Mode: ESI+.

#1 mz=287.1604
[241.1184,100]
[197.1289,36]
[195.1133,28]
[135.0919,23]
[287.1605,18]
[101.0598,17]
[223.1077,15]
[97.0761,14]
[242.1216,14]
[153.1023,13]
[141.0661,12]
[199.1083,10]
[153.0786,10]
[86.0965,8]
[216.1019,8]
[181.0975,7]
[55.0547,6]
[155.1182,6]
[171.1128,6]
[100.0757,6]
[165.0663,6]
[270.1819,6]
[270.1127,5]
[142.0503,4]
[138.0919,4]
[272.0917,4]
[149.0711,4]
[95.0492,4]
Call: Best ion formula, uncertain: C13H23N2O5+. RT 152 s.
Peak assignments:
55.0547 C4H7+
86.0965 C5H12N+
97.0761 C5H9N2+
100.0757 C5H10NO+
101.0598 C5H9O2+
135.0919 C8H11N2+
138.0919 C8H12NO+
141.0661 C6H9N2O2+
142.0503 C6H8NO3+
153.1023 C8H13N2O+
155.1182 C8H15N2O+
171.1128 C8H15N2O2+
181.0975 C9H13N2O2+
195.1133 C10H15N2O2+
197.1289 C10H17N2O2+
199.1083 C9H15N2O3+
216.1019 C13H14NO2+
223.1077 C11H15N2O3+
241.1184 C11H17N2O4+
287.1605 precursor

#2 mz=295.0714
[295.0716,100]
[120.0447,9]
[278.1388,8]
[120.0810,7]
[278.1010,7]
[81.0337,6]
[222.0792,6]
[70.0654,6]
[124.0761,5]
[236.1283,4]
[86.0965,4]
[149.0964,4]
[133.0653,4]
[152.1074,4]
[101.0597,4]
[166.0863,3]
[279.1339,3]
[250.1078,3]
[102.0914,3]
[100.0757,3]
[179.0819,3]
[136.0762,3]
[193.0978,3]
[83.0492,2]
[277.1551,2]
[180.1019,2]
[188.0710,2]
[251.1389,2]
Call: Small ions: 149.0964 C10H13O+, 136.0762 C8H10NO+, 124.0761 C7H10NO+, 102.0914 C5H12NO+, 101.0597 C5H9O2+, 100.0757 C5H10NO+, 86.0965 C5H12N+, 83.0492 C5H7O+, 81.0337 C5H5O+, 70.0654 C4H8N+. Often a marker: 136.0762 (tyrosine immonium), 86.0965 (leucine or isoleucine immonium), 70.0654 (proline immonium); isomers are possible. RT 154 s.

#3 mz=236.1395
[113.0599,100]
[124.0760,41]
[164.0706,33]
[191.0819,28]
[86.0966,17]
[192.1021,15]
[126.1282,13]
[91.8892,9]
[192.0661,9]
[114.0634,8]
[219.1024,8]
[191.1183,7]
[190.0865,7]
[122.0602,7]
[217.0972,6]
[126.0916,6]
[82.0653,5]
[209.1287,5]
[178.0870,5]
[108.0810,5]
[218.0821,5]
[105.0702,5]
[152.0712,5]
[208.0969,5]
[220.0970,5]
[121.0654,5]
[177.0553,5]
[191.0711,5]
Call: Best ion formula, uncertain: C12H18N3O2+. RT 166 s.
Peak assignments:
82.0653 C5H8N+
86.0966 C5H12N+
105.0702 C8H9+
108.0810 C7H10N+
113.0599 C6H9O2+
121.0654 C8H9O+
122.0602 C7H8NO+
124.0760 C7H10NO+
126.0916 C7H12NO+
126.1282 C8H16N+
152.0712 C8H10NO2+
164.0706 C9H10NO2+
178.0870 C10H12NO2+
190.0865 C11H12NO2+
191.0819 C10H11N2O2+
191.1183 C11H15N2O+
192.1021 C11H14NO2+
209.1287 C11H17N2O2+

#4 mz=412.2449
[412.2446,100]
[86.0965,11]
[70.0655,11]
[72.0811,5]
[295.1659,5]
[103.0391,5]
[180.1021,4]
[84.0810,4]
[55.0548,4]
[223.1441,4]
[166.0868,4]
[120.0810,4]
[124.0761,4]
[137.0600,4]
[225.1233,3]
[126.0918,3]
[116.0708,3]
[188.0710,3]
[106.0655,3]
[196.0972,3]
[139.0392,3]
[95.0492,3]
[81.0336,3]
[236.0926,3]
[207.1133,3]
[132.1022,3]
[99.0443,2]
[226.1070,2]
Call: Small ions: 166.0868 C9H12NO2+, 139.0392 C7H7O3+, 137.0600 C8H9O2+, 132.1022 C6H14NO2+, 126.0918 C7H12NO+, 124.0761 C7H10NO+, 120.0810 C8H10N+, 116.0708 C5H10NO2+, 106.0655 C7H8N+, 103.0391 C4H7O3+, 99.0443 C5H7O2+, 95.0492 C6H7O+, 86.0965 C5H12N+, 84.0810 C5H10N+, 81.0336 C5H5O+, 72.0811 C4H10N+, 70.0655 C4H8N+, 55.0548 C4H7+. Often a marker: 120.0810 (phenylalanine immonium), 86.0965 (leucine or isoleucine immonium), 84.0810 (lysine or pipecolate immonium); isomers are possible. Formula candidates: C20H34N3O6+ (score 0.38, explains 100%). RT 170 s.

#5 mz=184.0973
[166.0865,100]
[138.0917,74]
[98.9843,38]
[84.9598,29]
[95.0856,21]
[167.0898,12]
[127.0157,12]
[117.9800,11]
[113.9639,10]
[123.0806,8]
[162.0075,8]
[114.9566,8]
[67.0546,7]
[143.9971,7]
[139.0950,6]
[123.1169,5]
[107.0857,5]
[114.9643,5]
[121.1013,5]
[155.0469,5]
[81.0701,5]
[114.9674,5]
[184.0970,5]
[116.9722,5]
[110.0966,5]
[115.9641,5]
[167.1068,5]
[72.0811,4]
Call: C9H14NO3+; most likely C9H13NO3 as [M+H]+. No structure assigned. A better scan would help confirm this. RT 182 s.
Peak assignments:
67.0546 C5H7+
72.0811 C4H10N+
81.0701 C6H9+
95.0856 C7H11+
107.0857 C8H11+
110.0966 C7H12N+
123.0806 C8H11O+
138.0917 C8H12NO+
166.0865 C9H12NO2+
184.0970 precursor

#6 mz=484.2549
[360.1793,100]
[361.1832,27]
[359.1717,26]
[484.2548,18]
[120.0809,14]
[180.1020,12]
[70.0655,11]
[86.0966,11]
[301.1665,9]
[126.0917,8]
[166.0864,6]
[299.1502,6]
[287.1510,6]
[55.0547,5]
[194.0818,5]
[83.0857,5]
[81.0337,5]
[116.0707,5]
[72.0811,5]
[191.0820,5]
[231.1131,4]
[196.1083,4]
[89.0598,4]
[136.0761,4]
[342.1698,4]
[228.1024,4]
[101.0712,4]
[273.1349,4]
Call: Small ions: 126.0917 C7H12NO+, 120.0809 C8H10N+, 86.0966 C5H12N+, 83.0857 C6H11+, 81.0337 C5H5O+, 70.0655 C4H8N+, 55.0547 C4H7+. RT 186 s.

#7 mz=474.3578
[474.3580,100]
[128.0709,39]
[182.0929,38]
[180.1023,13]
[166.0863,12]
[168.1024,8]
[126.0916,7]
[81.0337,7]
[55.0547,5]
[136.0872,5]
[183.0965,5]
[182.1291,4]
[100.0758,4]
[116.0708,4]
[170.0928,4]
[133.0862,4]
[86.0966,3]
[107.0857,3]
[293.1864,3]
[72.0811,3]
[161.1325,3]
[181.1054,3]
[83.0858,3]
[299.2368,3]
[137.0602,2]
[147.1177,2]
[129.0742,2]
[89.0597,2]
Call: Best ion formula, uncertain: C29H48NO4+. This ion alone may not settle the call. RT 194 s.
Peak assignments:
55.0547 C4H7+
72.0811 C4H10N+
81.0337 C5H5O+
83.0858 C6H11+
86.0966 C5H12N+
100.0758 C5H10NO+
107.0857 C8H11+
116.0708 C5H10NO2+
126.0916 C7H12NO+
128.0709 C6H10NO2+
137.0602 C8H9O2+
147.1177 C11H15+
161.1325 C12H17+
166.0863 C9H12NO2+
168.1024 C9H14NO2+
180.1023 C10H14NO2+
299.2368 C21H31O+
474.3580 precursor

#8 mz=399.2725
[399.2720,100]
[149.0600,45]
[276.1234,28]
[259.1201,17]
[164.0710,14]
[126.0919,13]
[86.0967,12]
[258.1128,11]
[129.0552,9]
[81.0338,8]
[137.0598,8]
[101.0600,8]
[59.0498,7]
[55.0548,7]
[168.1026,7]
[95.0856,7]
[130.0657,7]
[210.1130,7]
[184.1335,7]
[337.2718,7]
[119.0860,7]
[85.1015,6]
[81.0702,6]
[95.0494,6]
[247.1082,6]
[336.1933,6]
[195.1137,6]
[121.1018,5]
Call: Small ions: 168.1026 C9H14NO2+, 130.0657 C9H8N+, 129.0552 C6H9O3+, 126.0919 C7H12NO+, 121.1018 C9H13+, 119.0860 C9H11+, 101.0600 C5H9O2+, 95.0856 C7H11+, 95.0494 C6H7O+, 86.0967 C5H12N+, 85.1015 C6H13+, 81.0702 C6H9+, 81.0338 C5H5O+, 59.0498 C3H7O+, 55.0548 C4H7+. Often a marker: 86.0967 (leucine or isoleucine immonium); isomers are possible. RT 212 s.

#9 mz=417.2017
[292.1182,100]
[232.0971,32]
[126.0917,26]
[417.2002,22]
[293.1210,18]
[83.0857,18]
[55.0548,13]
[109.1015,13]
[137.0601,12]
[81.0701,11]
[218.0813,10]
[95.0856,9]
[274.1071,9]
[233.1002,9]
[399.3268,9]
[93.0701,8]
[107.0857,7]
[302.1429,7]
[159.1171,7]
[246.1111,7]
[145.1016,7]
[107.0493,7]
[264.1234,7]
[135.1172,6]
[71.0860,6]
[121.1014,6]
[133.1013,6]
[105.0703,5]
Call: Formula candidates: C22H29N2O6+ (score 0.53, explains 86%). Top candidate: [M+H]+ of C22H28N2O6. If C22H29N2O6+: main product ions: 292.1182 C15H18NO5+, 274.1071 C15H16NO4+, 264.1234 C14H18NO4+, 232.0971 C13H14NO3+, 218.0813 C12H12NO3+, 159.1171 C12H15+, 145.1016 C11H13+, 137.0601 C8H9O2+, 135.1172 C10H15+, 133.1013 C10H13+, 126.0917 C7H12NO+, 121.1014 C9H13+, 109.1015 C8H13+, 107.0857 C8H11+, 107.0493 C7H7O+, 105.0703 C8H9+, 95.0856 C7H11+, 93.0701 C7H9+, 83.0857 C6H11+, 81.0701 C6H9+, 71.0860 C5H11+, 55.0548 C4H7+. RT 231 s.

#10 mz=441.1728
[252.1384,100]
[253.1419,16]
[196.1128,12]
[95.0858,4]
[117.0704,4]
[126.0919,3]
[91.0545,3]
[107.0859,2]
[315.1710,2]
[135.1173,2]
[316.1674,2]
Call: Best ion formula, uncertain: C19H30NaO10+. The call may need more than this one scan. RT 242 s.

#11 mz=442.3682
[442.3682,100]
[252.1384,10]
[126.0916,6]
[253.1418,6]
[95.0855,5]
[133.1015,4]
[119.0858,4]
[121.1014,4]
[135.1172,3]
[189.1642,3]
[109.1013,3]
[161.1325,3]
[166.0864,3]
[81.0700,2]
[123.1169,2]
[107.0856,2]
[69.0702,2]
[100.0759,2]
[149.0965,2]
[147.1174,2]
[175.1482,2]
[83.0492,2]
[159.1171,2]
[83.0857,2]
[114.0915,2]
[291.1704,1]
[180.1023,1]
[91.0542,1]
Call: Small ions: 161.1325 C12H17+, 159.1171 C12H15+, 149.0965 C10H13O+, 147.1174 C11H15+, 135.1172 C10H15+, 133.1015 C10H13+, 126.0916 C7H12NO+, 123.1169 C9H15+, 121.1014 C9H13+, 119.0858 C9H11+, 114.0915 C6H12NO+, 109.1013 C8H13+, 107.0856 C8H11+, 100.0759 C5H10NO+, 95.0855 C7H11+, 91.0542 C7H7+, 83.0857 C6H11+, 83.0492 C5H7O+, 81.0700 C6H9+, 69.0702 C5H9+. RT 245 s.

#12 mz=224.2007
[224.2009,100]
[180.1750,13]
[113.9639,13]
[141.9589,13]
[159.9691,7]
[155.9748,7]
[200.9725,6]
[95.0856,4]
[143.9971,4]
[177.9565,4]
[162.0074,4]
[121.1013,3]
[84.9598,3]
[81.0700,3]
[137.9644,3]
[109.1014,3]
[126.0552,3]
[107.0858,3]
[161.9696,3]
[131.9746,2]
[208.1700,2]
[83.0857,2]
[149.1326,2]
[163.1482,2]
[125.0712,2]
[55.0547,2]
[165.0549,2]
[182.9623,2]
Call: C14H26NO+; most likely C14H25NO as [M+H]+. No structure assigned. RT 252 s.

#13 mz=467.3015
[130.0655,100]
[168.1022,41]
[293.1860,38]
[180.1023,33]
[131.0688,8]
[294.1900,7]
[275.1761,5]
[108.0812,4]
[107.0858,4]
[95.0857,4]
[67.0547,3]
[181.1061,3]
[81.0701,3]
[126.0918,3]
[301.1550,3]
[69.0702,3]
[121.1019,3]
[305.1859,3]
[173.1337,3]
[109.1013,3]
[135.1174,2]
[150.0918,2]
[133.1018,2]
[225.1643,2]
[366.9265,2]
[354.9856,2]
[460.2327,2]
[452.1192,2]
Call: Small ions: 130.0655 C9H8N+. Often a marker: 130.0655 (indole methylene); isomers are possible. Formula candidates: C27H39N4O3+ (score 0.42, explains 90%). RT 255 s.

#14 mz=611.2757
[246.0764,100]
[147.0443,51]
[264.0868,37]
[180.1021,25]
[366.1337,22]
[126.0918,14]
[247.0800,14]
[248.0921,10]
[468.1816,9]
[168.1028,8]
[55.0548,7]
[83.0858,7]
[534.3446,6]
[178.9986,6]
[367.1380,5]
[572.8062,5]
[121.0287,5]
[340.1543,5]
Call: Small ions: 168.1028 C9H14NO2+, 126.0918 C7H12NO+, 83.0858 C6H11+, 55.0548 C4H7+. Formula candidates: C31H44N2NaO7S+ (score 0.14, explains 93%). RT 258 s.

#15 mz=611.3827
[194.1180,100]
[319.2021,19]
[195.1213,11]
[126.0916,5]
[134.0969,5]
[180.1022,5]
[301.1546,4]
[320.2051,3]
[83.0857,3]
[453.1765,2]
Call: Small ions: 134.0969 C9H12N+, 126.0916 C7H12NO+. RT 263 s.

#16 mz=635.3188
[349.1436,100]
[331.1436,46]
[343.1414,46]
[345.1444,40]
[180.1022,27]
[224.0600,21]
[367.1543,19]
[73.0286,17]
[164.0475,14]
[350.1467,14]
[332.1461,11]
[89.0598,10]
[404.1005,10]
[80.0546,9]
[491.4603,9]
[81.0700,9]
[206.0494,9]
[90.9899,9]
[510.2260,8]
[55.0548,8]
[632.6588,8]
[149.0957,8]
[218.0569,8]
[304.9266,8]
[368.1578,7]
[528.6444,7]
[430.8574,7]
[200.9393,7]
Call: Small ions: 89.0598 C4H9O2+, 81.0700 C6H9+, 73.0286 C3H5O2+, 55.0548 C4H7+. RT 269 s.

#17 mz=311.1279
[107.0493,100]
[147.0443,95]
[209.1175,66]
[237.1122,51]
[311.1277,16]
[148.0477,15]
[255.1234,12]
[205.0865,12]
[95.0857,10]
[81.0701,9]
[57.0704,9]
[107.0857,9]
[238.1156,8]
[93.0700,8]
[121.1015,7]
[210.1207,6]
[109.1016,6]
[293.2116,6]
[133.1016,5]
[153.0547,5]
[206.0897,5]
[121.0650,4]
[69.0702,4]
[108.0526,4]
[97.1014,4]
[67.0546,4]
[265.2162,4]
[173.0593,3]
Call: [M+H]+ of C19H18O4; a weak lead is 5-hydroxy-1,7-bis(4-hydroxyphenyl)hepta-4,6-dien-3-one, O=C(C=C(O)C=Cc1ccc(O)cc1)CCc1ccc(O)cc1 or something close to it. RT 271 s.
Structure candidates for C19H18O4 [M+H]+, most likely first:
5-hydroxy-1,7-bis(4-hydroxyphenyl)hepta-4,6-dien-3-one, O=C(C=C(O)C=Cc1ccc(O)cc1)CCc1ccc(O)cc1, p=0.40
none of these, p=0.60
Peak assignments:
57.0704 C4H9+
69.0702 C5H9+
81.0701 C6H9+
93.0700 C7H9+
95.0857 C7H11+
107.0493 C7H7O+
107.0857 C8H11+
109.1016 C8H13+
121.0650 C8H9O+
121.1015 C9H13+
133.1016 C10H13+
147.0443 C9H7O2+
153.0547 C8H9O3+
205.0865 C12H13O3+
311.1277 precursor

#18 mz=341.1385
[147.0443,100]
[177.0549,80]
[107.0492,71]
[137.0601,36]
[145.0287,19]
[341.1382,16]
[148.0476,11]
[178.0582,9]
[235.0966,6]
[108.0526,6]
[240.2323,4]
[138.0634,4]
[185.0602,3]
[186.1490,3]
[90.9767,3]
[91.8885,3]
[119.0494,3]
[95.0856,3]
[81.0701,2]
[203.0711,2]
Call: Tentatively COc1cc(C=CC(=O)CC(=O)CCc2ccc(O)cc2)ccc1O (C20H20O5, [M+H]+). RT 274 s.
Structure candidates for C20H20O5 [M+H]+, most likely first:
COc1cc(C=CC(=O)CC(=O)CCc2ccc(O)cc2)ccc1O, p=0.54
none of these, p=0.46
Peak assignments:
107.0492 C7H7O+
137.0601 C8H9O2+
145.0287 C9H5O2+
147.0443 C9H7O2+
177.0549 C10H9O3+
235.0966 C13H15O4+
341.1382 precursor

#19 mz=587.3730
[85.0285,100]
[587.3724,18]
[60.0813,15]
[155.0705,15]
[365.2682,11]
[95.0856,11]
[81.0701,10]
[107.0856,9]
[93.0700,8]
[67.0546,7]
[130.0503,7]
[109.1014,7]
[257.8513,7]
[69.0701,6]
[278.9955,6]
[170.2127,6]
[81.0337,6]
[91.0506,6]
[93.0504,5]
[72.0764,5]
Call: Small ions: 155.0705 C8H11O3+, 130.0503 C5H8NO3+, 109.1014 C8H13+, 107.0856 C8H11+, 95.0856 C7H11+, 93.0700 C7H9+, 85.0285 C4H5O2+, 81.0701 C6H9+, 81.0337 C5H5O+, 69.0701 C5H9+, 67.0546 C5H7+, 60.0813 C3H10N+. Often a marker: 85.0285 (the acylcarnitine marker); isomers are possible. RT 294 s.
